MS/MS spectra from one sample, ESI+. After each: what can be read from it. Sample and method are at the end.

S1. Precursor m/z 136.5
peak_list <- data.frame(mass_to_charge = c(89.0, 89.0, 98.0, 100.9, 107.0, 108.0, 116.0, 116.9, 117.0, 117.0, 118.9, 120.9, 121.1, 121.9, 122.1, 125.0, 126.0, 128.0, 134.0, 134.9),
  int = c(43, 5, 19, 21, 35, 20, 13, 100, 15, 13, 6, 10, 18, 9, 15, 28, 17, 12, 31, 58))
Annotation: Reads as inorganic or metal-containing ion. Confidence 0.80. Eluted at 1.3 min.

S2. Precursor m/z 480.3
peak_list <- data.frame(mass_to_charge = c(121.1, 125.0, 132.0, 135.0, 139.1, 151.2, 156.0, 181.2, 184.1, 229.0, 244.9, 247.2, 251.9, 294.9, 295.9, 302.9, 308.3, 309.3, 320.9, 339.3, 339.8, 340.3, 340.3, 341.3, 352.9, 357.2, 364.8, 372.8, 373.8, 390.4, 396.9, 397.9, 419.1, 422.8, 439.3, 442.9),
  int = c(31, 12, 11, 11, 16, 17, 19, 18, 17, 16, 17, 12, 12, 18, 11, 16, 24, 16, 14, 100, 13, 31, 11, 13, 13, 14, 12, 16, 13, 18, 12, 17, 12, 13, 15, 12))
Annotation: Tentative composition C23H47NO7P+. A better scan would help confirm this. Eluted at 6.7 min.

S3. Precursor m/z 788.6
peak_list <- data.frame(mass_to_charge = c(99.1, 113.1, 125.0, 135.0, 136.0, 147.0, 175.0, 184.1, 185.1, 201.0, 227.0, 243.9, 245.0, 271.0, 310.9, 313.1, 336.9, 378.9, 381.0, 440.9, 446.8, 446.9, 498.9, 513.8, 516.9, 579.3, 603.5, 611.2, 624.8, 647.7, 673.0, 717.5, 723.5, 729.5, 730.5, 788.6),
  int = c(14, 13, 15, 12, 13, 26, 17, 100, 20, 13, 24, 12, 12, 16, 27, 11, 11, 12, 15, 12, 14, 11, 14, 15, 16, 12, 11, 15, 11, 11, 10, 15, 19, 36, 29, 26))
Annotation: Tentative composition C44H80NNaO7P+. This ion alone may not settle the call. Confidence 0.69. Eluted at 9.4 min.

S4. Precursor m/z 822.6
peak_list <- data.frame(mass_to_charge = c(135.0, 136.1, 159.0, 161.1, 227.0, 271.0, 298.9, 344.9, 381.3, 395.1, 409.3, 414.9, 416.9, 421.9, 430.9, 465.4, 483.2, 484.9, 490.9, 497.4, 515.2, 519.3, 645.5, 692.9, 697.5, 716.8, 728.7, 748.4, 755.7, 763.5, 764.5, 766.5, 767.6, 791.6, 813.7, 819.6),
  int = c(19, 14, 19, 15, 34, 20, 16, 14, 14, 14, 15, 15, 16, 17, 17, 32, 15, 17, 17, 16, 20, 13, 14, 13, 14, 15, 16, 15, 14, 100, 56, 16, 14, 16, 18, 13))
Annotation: Tentative composition C45H86NNaO8P+. This ion alone may not settle the call. Eluted at 9.8 min.

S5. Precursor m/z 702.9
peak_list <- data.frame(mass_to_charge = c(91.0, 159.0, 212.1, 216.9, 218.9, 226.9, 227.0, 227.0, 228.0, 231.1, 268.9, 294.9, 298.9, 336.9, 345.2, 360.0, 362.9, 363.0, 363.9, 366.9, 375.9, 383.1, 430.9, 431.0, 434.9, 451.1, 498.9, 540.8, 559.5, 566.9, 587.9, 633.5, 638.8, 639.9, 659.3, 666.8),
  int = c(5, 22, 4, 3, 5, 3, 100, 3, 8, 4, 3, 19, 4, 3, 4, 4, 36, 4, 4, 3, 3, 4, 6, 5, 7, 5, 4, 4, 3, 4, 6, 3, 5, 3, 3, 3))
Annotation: Likely salt cluster ion: C10O10F15Na6+. Confidence 0.64. Eluted at 12.3 min.

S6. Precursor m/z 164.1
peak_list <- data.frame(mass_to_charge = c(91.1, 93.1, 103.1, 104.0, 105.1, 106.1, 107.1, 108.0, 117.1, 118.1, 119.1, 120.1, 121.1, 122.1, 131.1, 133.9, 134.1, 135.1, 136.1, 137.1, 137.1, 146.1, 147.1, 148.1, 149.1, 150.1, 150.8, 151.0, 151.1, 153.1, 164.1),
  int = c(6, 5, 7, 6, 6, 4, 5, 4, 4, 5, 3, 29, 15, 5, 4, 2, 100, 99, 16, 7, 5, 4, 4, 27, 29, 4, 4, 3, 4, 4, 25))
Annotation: Likely formula C11H17N ([M+H]+, ion C11H18N+). Confidence 0.96. Eluted at 12.4 min.

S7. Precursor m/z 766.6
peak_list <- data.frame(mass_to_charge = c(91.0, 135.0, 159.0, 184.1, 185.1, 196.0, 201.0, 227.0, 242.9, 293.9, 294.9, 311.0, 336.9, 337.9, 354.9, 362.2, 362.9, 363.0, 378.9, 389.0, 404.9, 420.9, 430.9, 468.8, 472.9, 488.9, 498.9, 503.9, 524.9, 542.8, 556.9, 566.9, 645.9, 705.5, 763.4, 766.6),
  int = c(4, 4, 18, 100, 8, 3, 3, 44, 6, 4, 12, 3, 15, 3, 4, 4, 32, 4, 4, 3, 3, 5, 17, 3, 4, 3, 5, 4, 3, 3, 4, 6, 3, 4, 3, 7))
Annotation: Tentative composition C44H81NO7P+. Eluted at 13.1 min.

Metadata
Organism or sample type: Acropora yongei
MS platform: maXis
Sample: method: C18 UPLC, positive ESI, maXis Q-TOF; extract: 70% methanol; material: coral tissue extract
Data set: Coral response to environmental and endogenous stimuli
Tags: coral, bleaching, growth, ontogeny
